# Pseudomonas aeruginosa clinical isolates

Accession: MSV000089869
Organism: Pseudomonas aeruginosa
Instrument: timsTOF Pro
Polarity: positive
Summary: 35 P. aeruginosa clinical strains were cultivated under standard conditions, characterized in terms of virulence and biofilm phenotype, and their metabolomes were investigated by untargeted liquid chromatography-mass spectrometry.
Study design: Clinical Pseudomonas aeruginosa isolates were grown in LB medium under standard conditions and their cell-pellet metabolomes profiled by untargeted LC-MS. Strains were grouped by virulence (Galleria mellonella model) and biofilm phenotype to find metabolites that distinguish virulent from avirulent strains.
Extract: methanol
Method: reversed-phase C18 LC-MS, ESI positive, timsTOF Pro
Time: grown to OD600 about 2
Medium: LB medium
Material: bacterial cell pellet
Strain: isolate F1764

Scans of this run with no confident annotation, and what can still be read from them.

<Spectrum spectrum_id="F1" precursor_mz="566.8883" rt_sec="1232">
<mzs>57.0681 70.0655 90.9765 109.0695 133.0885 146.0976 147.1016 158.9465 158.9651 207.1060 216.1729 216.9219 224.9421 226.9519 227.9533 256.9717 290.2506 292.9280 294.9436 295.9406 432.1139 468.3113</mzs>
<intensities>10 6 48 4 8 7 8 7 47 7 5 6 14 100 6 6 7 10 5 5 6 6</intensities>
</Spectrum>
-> Reads as inorganic or metal-containing ion.

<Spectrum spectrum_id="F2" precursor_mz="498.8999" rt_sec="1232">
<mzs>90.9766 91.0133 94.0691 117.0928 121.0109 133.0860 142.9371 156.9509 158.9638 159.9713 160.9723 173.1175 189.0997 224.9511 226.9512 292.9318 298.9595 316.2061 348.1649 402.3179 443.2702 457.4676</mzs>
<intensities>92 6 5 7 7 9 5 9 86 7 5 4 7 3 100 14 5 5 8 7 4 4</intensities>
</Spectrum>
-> Likely salt cluster ion: C7H3O10F6Na6+.

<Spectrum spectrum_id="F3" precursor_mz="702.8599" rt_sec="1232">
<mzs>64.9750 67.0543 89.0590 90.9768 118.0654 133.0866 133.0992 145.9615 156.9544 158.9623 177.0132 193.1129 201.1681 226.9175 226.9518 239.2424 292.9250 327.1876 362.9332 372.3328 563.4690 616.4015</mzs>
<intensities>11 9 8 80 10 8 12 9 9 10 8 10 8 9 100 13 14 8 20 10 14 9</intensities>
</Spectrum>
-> Likely salt cluster ion: C7H14O21P2Na9+. A better scan would help confirm this.

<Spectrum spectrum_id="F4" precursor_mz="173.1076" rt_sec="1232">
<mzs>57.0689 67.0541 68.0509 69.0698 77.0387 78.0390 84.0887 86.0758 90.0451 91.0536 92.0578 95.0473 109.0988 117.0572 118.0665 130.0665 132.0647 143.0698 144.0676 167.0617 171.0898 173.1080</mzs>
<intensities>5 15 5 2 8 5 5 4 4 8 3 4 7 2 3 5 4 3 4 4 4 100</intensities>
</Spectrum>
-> Ion formula probably C11H13N2+.

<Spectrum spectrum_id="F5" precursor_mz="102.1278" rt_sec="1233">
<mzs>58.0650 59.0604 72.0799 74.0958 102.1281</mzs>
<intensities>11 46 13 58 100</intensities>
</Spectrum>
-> Likely formula C6H15N ([M+H]+, ion C6H16N+).
Fragment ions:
- 58.0650 C3H8N+
- 72.0799 C4H10N+
- 74.0958 C4H12N+
- 102.1281 C6H16N+ precursor
Possible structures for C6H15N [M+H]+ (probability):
- Triethylamine, CCN(CC)CC 53%
- hexylamine, CCCCCCN 3%
- none of these 44%

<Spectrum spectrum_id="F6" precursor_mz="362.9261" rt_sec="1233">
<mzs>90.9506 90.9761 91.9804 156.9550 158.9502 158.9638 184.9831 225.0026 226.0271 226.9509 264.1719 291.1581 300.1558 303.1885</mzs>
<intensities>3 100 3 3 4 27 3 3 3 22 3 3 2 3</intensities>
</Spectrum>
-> Reads as inorganic or metal-containing ion.

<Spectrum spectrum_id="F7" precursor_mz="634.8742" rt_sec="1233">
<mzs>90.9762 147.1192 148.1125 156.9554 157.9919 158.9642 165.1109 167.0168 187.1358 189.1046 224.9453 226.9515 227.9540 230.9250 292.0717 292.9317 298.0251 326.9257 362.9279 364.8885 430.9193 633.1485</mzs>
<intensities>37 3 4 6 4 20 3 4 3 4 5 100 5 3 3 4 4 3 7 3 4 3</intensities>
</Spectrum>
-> Reads as inorganic or metal-containing ion.

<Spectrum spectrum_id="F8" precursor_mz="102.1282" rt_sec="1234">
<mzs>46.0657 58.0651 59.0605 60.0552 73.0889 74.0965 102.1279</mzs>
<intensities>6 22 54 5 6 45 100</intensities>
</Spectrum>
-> The ion is C6H16N+. Likely class: Organonitrogen compounds.
Fragment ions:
- 46.0657 C2H8N+
- 58.0651 C3H8N+
- 74.0965 C4H12N+
- 102.1279 C6H16N+ precursor

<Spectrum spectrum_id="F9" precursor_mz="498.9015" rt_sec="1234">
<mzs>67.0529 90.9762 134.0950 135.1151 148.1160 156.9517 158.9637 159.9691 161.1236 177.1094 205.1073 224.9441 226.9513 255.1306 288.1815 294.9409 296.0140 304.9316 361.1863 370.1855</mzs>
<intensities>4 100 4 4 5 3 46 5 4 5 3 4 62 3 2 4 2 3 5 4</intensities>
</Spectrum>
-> Likely salt cluster ion: C7H3O10F6Na6+.

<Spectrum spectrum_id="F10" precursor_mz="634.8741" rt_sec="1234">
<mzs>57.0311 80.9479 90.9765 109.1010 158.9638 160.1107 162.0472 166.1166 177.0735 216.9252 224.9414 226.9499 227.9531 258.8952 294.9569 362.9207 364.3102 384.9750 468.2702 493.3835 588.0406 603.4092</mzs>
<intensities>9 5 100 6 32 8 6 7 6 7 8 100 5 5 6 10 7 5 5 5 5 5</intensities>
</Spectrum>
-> Reads as inorganic or metal-containing ion.

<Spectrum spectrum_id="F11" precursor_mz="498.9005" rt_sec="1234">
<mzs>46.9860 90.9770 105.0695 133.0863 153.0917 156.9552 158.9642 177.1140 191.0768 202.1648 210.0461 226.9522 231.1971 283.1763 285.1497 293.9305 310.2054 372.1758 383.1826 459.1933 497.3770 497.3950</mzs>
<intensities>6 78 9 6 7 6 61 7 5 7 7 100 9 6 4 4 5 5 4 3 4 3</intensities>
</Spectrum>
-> Likely salt cluster ion: C7H3O10F6Na6+.

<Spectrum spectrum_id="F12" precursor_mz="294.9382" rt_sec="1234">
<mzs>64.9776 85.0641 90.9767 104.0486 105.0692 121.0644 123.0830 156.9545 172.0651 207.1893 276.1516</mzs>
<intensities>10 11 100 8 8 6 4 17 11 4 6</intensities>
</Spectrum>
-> Likely salt cluster ion: C4O4F6Na3+. A better scan would help confirm this.

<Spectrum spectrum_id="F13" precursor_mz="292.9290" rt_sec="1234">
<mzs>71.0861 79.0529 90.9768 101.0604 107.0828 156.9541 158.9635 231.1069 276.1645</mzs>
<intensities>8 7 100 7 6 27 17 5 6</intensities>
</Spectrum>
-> Reads as inorganic or metal-containing ion.

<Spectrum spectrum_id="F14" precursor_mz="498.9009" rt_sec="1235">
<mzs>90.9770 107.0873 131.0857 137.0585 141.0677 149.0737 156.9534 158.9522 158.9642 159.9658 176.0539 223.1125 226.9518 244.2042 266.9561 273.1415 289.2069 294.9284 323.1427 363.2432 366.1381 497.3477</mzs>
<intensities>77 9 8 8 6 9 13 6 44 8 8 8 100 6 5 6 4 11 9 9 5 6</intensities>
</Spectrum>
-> Likely salt cluster ion: C7H3O10F6Na6+.

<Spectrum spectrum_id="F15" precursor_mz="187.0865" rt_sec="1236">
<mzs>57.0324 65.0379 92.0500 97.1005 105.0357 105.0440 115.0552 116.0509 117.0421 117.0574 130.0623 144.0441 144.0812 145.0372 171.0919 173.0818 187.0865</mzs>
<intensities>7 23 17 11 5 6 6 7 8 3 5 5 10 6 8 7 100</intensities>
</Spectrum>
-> Likely formula C11H10N2O ([M+H]+, ion C11H11N2O+).
Fragment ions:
- 65.0379 C5H5+
- 92.0500 C6H6N+
- 105.0440 C6H5N2+
- 115.0552 C9H7+
- 117.0574 C8H7N+•
- 144.0441 C9H6NO+
- 144.0812 C10H10N+
- 187.0865 C11H11N2O+ precursor
Possible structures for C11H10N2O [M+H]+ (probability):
- Deoxyvasicinone, O=c1c2ccccc2nc2n1CCC2 34%
- 1,3-bis(ethenyl)benzimidazol-2-one, C=Cn1c(=O)n(C=C)c2ccccc21 3%
- none of these 63%
